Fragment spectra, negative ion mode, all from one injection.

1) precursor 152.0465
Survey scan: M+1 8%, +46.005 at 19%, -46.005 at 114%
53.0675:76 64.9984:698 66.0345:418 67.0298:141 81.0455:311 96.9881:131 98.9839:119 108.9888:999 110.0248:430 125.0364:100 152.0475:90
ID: Best ion formula, uncertain: C6H6N3O2-. Much of the strong signal is not assigned to this ion. RT = 405 s Energy setting: 40.

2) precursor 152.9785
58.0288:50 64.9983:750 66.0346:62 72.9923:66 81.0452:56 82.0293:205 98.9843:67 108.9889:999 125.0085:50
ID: Mass differences fit CO2 to 108.9889. RT = 410 s Energy setting: 40.

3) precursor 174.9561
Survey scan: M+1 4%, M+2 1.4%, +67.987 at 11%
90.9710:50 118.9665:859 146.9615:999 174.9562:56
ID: Reads as calcium adduct ion (CaC3H3O6-). Estimated probability 0.89. RT = 400 s Energy setting: 40.

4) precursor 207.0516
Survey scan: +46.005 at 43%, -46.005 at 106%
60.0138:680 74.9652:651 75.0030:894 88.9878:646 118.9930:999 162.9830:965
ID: The ion is C7H11O7-. This scan alone may not settle the call. Much of the strong signal is not assigned to this ion. RT = 397 s Energy setting: 40.

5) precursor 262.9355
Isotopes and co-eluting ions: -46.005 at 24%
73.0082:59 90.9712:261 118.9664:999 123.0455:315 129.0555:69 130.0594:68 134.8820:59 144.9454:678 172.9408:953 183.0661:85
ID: Likely inorganic or metal-containing ion. Estimated probability 0.80. RT = 410 s Energy setting: 40.

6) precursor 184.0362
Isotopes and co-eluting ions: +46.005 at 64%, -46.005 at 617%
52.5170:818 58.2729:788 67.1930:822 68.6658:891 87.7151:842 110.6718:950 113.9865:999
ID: Best ion formula, uncertain: C6H6N3O4-. This ion alone may not settle the call. Much of the strong signal is not assigned to this ion. RT = 396 s Energy setting: 40.

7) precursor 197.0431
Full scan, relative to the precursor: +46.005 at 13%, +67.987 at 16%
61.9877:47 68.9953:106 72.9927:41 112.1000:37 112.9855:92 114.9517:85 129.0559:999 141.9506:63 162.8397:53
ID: Best ion formula, uncertain: C7H10NaO5-. This ion alone may not settle the call. Estimated probability 0.87. RT = 412 s Energy setting: 40.
Annotated peaks: m/z 129.0559 C6H9O3-; m/z 112.9855 C2H2NaO4-; m/z 72.9927 C2HO3-; m/z 68.9953 CH2NaO2-

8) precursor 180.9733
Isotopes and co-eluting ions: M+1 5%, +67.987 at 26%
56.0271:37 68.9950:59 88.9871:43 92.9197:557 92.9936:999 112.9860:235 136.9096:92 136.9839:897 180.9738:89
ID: Likely inorganic or metal-containing ion. Estimated probability 0.80. RT = 410 s Energy setting: 40.

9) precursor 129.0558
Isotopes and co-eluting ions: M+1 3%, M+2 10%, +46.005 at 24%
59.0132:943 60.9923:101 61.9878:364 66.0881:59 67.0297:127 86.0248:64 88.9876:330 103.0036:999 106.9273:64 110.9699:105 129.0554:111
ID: The ion is C6H9O3-. This scan alone may not settle the call. Much of the strong signal is not assigned to this ion. RT = 406 s Energy setting: 40.

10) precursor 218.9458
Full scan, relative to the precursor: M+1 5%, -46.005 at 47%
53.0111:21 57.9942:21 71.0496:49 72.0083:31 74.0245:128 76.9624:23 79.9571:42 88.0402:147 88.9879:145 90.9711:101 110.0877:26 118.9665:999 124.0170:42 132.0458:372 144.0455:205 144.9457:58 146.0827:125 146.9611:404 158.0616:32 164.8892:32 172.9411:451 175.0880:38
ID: Likely inorganic or metal-containing ion. Estimated probability 0.80. RT = 401 s Energy setting: 40.

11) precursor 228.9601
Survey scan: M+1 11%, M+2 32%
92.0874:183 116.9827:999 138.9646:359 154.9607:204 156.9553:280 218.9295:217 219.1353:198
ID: Likely inorganic or metal-containing ion. Estimated probability 0.80. RT = 396 s Energy setting: 40.

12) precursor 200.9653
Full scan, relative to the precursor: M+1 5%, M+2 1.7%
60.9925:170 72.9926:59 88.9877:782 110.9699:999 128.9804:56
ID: Likely inorganic or metal-containing ion. Estimated probability 0.80. RT = 402 s Energy setting: 40.

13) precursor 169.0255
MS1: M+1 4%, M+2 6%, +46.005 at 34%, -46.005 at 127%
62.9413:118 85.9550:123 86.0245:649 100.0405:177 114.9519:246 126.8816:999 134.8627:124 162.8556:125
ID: Best ion formula, uncertain: C6H5N2O4-. This scan alone may not settle the call. Much of the strong signal is not assigned to this ion. RT = 405 s Energy setting: 40.

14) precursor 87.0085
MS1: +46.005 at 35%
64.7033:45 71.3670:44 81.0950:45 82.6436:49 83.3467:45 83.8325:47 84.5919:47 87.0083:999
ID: Best ion formula, uncertain: C3H3O3-. This ion alone may not settle the call. RT = 405 s Energy setting: 40.

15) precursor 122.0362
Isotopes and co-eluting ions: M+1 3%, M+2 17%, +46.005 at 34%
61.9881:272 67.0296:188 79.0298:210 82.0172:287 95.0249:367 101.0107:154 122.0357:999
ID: Best ion formula, uncertain: C5H4N3O-. This scan alone may not settle the call. Estimated probability 0.76. RT = 407 s Energy setting: 40.
Annotated peaks: m/z 122.0357 C5H4N3O- precursor; m/z 95.0249 C4H3N2O-; m/z 82.0172 C3H2N2O-•; m/z 79.0298 C4H3N2-; m/z 67.0296 C3H3N2-

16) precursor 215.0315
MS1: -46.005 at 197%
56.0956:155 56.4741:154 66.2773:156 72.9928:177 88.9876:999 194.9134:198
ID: Best ion formula, uncertain: C7H7N2O6-. This ion alone may not settle the call. Estimated probability 0.59. RT = 399 s Energy setting: 40.
Annotated peaks: m/z 88.9876 C2HO4-; m/z 72.9928 C2HO3-

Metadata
Organism or sample type: Canis lupus familiaris
MS platform: Thermo Q Exactive Orbitrap
Sample: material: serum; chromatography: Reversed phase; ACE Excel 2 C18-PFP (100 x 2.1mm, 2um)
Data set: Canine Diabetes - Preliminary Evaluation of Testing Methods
